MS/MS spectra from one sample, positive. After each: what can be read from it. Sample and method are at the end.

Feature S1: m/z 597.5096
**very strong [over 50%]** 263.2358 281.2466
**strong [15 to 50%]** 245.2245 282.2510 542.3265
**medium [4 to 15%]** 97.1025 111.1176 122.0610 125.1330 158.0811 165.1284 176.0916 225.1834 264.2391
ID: Low-mass fragments fit 165.1284 C11H17O+, 125.1330 C9H17+, 122.0610 C7H8NO+, 111.1176 C8H15+. No confident formula. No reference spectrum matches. Observed at 471 s.

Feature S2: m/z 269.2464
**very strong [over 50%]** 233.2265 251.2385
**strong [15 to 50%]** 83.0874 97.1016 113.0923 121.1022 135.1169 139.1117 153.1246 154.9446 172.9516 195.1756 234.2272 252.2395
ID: Neutral losses: 2 H2O to 233.2265. Low-mass fragments fit 97.1016 C7H13+. No confident formula. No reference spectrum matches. Observed at 477 s.

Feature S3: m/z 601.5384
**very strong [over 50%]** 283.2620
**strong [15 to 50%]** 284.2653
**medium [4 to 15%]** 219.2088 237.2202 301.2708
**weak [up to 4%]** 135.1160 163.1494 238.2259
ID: Ion formula C36H73O6+; adduct and structure open. Another ion of the same compound would help confirm this. Observed at 559 s.

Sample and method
Organism: Mus musculus
Instrument: maXis
Study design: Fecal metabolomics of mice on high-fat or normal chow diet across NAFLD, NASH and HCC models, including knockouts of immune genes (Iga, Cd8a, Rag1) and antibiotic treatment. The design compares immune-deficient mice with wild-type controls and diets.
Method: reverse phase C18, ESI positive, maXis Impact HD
Treatment: high-fat diet
Antibiotics: none
Extract: ethanol-water (9:1)
Health: NASH driven HCC, TGFbrko
Time: 5 months
Strain: FVB
Material: feces
Study: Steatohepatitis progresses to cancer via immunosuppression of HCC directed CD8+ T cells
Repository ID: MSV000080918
